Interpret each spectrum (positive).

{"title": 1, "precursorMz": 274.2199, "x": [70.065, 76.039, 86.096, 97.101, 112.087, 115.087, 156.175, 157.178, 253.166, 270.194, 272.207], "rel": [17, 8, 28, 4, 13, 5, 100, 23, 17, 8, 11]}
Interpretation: Fragments with one fitting formula: 156.175 C10H22N+, 86.096 C5H12N+, 70.065 C4H8N+. Formula candidates: C15H32NOS+ (47% of fragment height). RT = 464 s

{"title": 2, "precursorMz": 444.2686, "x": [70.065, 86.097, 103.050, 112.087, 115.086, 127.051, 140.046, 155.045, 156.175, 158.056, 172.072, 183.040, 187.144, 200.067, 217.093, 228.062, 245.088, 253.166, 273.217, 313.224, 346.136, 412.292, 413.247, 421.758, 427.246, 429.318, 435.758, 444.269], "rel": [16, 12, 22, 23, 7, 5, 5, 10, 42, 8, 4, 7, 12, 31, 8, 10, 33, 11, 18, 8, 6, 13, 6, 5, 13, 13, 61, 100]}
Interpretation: Fragments with one fitting formula: 156.175 C10H22N+, 155.045 C6H7N2O3+, 103.050 C3H7N2O2+, 86.097 C5H12N+, 70.065 C4H8N+. RT = 470 s

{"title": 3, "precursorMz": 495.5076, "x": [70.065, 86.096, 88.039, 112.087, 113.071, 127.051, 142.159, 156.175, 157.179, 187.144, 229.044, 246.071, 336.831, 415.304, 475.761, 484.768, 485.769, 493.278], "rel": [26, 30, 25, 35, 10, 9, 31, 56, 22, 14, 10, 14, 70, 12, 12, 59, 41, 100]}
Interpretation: Fragments with one fitting formula: 156.175 C10H22N+, 142.159 C9H20N+, 88.039 C3H6NO2+, 86.096 C5H12N+, 70.065 C4H8N+. RT = 472 s

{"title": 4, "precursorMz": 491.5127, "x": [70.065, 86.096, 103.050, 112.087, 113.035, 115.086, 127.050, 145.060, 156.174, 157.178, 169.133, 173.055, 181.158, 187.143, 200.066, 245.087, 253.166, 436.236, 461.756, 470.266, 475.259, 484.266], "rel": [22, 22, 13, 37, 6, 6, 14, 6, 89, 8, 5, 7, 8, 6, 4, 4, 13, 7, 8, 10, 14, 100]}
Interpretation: Fragments with one fitting formula: 173.055 C6H9N2O4+, 156.174 C10H22N+, 115.086 C5H11N2O+, 86.096 C5H12N+, 70.065 C4H8N+. RT = 475 s

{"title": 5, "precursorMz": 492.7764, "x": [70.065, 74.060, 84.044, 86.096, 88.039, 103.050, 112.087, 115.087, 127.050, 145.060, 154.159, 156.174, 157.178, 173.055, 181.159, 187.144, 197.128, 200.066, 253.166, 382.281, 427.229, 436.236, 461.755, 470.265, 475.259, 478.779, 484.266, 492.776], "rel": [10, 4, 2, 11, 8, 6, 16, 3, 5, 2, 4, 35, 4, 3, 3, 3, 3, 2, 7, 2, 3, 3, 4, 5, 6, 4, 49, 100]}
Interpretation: Fragments with one fitting formula: 156.174 C10H22N+, 103.050 C3H7N2O2+, 88.039 C3H6NO2+, 86.096 C5H12N+, 70.065 C4H8N+. RT = 488 s

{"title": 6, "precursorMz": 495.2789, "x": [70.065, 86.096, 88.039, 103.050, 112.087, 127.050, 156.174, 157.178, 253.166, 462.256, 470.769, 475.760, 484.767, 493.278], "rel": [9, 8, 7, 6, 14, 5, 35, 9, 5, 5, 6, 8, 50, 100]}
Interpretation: Fragments with one fitting formula: 156.174 C10H22N+, 103.050 C3H7N2O2+, 88.039 C3H6NO2+, 86.096 C5H12N+, 70.065 C4H8N+. RT = 505 s

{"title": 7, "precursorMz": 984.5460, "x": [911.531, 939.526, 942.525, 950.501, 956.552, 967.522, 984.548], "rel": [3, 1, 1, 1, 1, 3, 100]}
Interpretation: Neutral losses: NH3 to 967.522, CO to 956.552, CH3NO to 939.526. RT = 509 s

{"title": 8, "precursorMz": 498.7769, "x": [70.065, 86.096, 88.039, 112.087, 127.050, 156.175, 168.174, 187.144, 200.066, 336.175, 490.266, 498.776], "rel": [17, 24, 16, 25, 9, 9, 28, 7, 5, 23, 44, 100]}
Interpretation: Fragments with one fitting formula: 168.174 C11H22N+, 156.175 C10H22N+, 88.039 C3H6NO2+, 86.096 C5H12N+, 70.065 C4H8N+. RT = 510 s

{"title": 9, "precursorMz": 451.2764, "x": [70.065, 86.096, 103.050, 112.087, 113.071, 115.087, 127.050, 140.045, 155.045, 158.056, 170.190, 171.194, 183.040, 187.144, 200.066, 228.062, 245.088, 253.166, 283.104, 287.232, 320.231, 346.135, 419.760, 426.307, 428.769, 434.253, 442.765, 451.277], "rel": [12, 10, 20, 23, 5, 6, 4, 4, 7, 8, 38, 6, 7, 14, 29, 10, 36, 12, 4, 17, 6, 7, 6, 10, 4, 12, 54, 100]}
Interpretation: Fragments with one fitting formula: 170.190 C11H24N+, 155.045 C6H7N2O3+, 115.087 C5H11N2O+, 86.096 C5H12N+, 70.065 C4H8N+. RT = 513 s

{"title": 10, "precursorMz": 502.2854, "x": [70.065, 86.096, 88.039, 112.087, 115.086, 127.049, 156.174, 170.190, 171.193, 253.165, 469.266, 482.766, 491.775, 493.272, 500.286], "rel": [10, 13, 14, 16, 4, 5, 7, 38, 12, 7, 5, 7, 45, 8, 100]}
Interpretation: Fragments with one fitting formula: 170.190 C11H24N+, 156.174 C10H22N+, 88.039 C3H6NO2+, 86.096 C5H12N+, 70.065 C4H8N+. RT = 524 s

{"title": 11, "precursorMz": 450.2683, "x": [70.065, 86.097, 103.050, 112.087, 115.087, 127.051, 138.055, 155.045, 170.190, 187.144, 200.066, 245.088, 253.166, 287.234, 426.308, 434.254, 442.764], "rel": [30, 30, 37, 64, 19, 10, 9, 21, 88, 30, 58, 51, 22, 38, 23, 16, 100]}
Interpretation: Fragments with one fitting formula: 170.190 C11H24N+, 115.087 C5H11N2O+, 86.097 C5H12N+, 70.065 C4H8N+. RT = 543 s

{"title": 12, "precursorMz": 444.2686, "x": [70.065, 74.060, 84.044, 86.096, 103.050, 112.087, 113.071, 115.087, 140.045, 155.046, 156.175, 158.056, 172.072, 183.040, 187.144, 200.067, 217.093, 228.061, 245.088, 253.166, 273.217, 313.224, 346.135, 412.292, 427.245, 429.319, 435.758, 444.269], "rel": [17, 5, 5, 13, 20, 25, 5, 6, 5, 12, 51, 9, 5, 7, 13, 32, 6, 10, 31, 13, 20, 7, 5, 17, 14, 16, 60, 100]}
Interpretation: Fragments with one fitting formula: 156.175 C10H22N+, 115.087 C5H11N2O+, 103.050 C3H7N2O2+, 86.096 C5H12N+, 70.065 C4H8N+. RT = 543 s

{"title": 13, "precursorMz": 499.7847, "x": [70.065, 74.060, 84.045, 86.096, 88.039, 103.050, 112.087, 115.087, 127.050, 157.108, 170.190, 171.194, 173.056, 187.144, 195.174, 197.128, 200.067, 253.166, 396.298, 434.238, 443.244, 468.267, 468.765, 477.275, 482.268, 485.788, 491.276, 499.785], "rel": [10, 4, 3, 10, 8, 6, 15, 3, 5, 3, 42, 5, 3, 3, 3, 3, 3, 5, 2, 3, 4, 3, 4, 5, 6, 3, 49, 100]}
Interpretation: Fragments with one fitting formula: 170.190 C11H24N+, 127.050 C5H7N2O2+, 88.039 C3H6NO2+, 86.096 C5H12N+, 70.065 C4H8N+. RT = 546 s

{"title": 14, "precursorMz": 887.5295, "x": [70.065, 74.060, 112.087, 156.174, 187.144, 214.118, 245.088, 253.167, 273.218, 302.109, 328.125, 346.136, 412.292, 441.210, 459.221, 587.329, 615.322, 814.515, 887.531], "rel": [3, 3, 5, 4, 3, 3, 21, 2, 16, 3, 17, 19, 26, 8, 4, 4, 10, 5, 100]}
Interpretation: Fragments with one fitting formula: 156.174 C10H22N+, 112.087 C5H10N3+, 74.060 C3H8NO+, 70.065 C4H8N+. RT = 553 s

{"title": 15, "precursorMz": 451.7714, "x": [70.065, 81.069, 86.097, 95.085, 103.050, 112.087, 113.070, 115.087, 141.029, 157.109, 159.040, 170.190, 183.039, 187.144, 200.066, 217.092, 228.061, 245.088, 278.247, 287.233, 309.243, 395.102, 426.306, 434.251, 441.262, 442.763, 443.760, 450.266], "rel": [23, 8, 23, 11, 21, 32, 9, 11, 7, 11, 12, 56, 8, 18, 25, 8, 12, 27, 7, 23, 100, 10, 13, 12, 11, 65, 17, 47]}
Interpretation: Fragments with one fitting formula: 170.190 C11H24N+, 103.050 C3H7N2O2+, 95.085 C7H11+, 86.097 C5H12N+, 70.065 C4H8N+. RT = 563 s

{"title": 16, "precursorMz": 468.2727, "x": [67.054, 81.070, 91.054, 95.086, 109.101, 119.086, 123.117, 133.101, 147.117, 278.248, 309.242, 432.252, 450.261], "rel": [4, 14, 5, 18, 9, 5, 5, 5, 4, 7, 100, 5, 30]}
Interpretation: Neutral losses: H2O to 450.261. A weak lead: LPE 16:1;O, C21H42NO8P, [M+H]+. RT = 566 s

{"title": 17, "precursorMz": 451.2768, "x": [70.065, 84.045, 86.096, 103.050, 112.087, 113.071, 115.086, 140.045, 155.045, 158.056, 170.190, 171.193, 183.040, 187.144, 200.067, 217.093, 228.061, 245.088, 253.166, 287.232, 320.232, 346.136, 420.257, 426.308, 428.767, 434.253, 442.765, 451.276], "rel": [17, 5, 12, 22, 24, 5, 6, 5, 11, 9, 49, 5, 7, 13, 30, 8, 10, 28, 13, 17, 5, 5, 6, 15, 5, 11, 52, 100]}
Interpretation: Fragments with one fitting formula: 170.190 C11H24N+, 155.045 C6H7N2O3+, 103.050 C3H7N2O2+, 86.096 C5H12N+, 70.065 C4H8N+. RT = 582 s

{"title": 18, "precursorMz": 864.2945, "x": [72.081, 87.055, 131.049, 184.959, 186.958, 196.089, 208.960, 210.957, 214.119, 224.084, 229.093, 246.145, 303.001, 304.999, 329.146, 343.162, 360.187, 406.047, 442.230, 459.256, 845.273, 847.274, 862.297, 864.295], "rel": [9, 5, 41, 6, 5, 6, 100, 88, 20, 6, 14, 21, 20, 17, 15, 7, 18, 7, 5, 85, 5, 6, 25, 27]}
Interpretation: Ion formula probably C38H53BrN7O11+. What was isolated is the M+2 isotope of that ion. RT = 586 s

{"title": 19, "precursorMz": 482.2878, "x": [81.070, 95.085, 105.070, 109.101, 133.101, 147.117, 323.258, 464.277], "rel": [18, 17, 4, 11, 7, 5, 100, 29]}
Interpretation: Neutral losses: H2O to 464.277. A weak lead: LPE 17:1;O, C22H44NO8P, [M+H]+. RT = 600 s

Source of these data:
Sample origin: Pseudoalteromonas
MS platform: impact II
Preparation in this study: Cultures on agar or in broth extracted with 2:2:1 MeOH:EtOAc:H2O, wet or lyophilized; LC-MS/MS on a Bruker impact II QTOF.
Strain: Of7-H1
Medium: agar
Extract: Lyophilized
Study: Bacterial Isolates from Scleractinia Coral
